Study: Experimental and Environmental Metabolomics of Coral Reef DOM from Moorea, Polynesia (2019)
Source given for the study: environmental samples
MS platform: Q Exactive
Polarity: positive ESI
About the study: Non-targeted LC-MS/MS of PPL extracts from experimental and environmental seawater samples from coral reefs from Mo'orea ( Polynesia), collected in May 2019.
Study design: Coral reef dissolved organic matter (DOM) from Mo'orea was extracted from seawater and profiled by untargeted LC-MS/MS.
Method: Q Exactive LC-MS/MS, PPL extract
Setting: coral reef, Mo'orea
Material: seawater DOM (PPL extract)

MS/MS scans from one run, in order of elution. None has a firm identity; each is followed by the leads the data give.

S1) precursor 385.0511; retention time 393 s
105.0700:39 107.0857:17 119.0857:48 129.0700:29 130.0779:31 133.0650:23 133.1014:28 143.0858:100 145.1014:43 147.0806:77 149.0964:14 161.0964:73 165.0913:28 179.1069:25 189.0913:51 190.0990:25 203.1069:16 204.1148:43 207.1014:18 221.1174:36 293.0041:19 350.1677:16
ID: Low-mass fragments fit 165.0913 C10H13O2+, 149.0964 C10H13O+, 145.1014 C11H13+, 143.0858 C11H11+, 133.1014 C10H13+, 129.0700 C10H9+, 119.0857 C9H11+, 107.0857 C8H11+, 105.0700 C8H9+. Candidate ion formulas, none certain: C16H18O7PS+ (score 0.24, explains 97%); C17H18ClO6S+ (score 0.10, explains 97%); C14H18BrN4O4+ (score 0.09, explains 97%).

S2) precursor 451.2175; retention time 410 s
81.0702:3 89.0599:8[C4H9O2+] 95.0494:3 99.0443:3 107.0857:3 111.0078:4[C5H3O3+] 113.0597:4[C6H9O2+] 115.0755:100[C6H11O2+] 117.0546:4[C5H9O3+] 129.0184:71[C5H5O4+] 131.0705:38[C6H11O3+] 133.0861:4[C6H13O3+] 139.0027:16 157.0134:36[C6H5O5+] 183.0658:6[C9H11O4+] 185.0812:30[C9H13O4+] 203.0913:5[C9H15O5+] 211.0602:4[C10H11O5+] 213.0750:4 217.0347:4[C8H9O7+] 285.1332:12[C14H21O6+] 373.1902:3
ID: C20H35O11+; most likely C20H34O11 as [M+H]+. No structure assigned. Confidence 0.87.

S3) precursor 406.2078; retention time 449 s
81.0701:9[C6H9+] 93.0699:7[C7H9+] 95.0857:8[C7H11+] 107.0856:7[C8H11+] 109.0649:11[C7H9O+] 121.1012:7[C9H13+] 123.0804:10[C8H11O+] 129.0183:100[C5H5O4+] 149.0963:6[C10H13O+] 185.0811:62[C9H13O4+] 199.0603:8[C9H11O5+] 273.1322:9 273.1850:7 291.1960:20 305.2119:7 325.1800:6 343.1907:8 353.1754:8 371.1427:6 371.1861:18 389.1582:10 389.1971:18
ID: Best ion formula, uncertain: C18H32NO9+. This ion alone may not settle the call. Confidence 0.73.

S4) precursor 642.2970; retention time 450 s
85.0286:8[C4H5O2+] 99.0440:3 113.0234:4[C5H5O3+] 115.0755:100[C6H11O2+] 127.0392:4[C6H7O3+] 129.0184:34[C5H5O4+] 139.0029:6 155.0341:15[C7H7O4+] 157.0135:15[C6H5O5+] 173.0448:7[C7H9O5+] 185.0812:21[C9H13O4+] 203.0909:4[C9H15O5+] 211.0596:3 217.0346:8[C8H9O7+] 233.0654:3 243.0860:4 273.0975:3 285.1335:11[C14H21O6+] 303.1447:8[C14H23O7+] 345.1555:5[C16H25O8+] 357.1918:3 417.2117:4
ID: Best ion formula, uncertain: C27H48NO16+. Confidence 0.57.

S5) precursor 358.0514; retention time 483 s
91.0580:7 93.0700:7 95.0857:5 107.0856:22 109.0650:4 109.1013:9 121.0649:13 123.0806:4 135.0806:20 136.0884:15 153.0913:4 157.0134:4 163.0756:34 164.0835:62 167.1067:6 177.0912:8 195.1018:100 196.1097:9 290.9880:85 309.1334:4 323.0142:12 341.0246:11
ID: Neutral losses: NH3 to 341.0246, H2O + NH3 to 323.0142. Candidate ion formulas, none certain: C14H17NO6PS+ (score 0.58, explains 100%); C15H17ClNO5S+ (score 0.35, explains 100%). The first would be C14H16NO6PS as [M+H]+. Assuming C14H17NO6PS+: main product ions: 341.0246 C14H14O6PS+, 323.0142 C14H12O5PS+, 290.9880 C13H8O4PS+, 195.1018 C11H15O3+, 177.0912 C11H13O2+, 167.1067 C10H15O2+, 163.0756 C10H11O2+, 153.0913 C9H13O2+, 135.0806 C9H11O+, 121.0649 C8H9O+, 109.1013 C8H13+, 109.0650 C7H9O+, 107.0856 C8H11+, 95.0857 C7H11+, 93.0700 C7H9+, 91.0580 C4H11S+.

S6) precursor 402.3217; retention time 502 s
83.0495:1 85.0286:12[C4H5O2+] 87.0443:2 99.0442:100[C5H7O2+] 101.0599:3 111.0442:10[C6H7O2+] 121.0650:2 129.0547:6[C6H9O3+] 144.1021:2 147.0654:4 158.1177:1 163.0755:2 177.1277:3 187.0756:1 207.1017:4 213.0759:7 231.0863:7 263.1642:1 293.1396:1 343.2483:3 353.1598:2 402.3223:33[C22H44NO5+ precursor]
ID: Best ion formula, uncertain: C22H44NO5+. Confidence 0.84.

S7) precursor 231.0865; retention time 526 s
87.0079:2 111.0078:22[C5H3O3+] 115.0028:2 129.0183:99[C5H5O4+] 139.0027:100 147.0289:3 157.0134:82[C6H5O5+ (loss of C4H10O)] 185.0812:2
ID: Composition C10H15O6+; not identified further. Class: Carboxylic acids and derivatives. Confidence 1.00.

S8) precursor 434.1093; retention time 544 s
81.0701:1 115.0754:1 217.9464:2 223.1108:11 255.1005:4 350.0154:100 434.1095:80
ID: Unknown.

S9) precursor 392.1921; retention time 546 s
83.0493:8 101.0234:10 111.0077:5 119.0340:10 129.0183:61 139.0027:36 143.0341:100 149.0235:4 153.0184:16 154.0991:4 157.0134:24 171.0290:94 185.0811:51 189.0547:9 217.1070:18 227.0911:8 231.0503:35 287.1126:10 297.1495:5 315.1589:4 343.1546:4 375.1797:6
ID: Low-mass fragments fit 171.0290 C7H7O5+, 157.0134 C6H5O5+, 143.0341 C6H7O4+, 129.0183 C5H5O4+, 119.0340 C4H7O4+, 111.0077 C5H3O3+, 101.0234 C4H5O3+, 83.0493 C5H7O+.

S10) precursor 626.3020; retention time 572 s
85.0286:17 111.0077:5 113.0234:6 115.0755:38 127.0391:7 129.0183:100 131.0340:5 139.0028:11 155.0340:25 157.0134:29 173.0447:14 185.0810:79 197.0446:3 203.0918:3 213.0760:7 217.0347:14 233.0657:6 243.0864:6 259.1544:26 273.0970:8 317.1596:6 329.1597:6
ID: Low-mass fragments fit 173.0447 C7H9O5+, 157.0134 C6H5O5+, 155.0340 C7H7O4+, 129.0183 C5H5O4+, 127.0391 C6H7O3+, 115.0755 C6H11O2+, 113.0234 C5H5O3+, 85.0286 C4H5O2+.
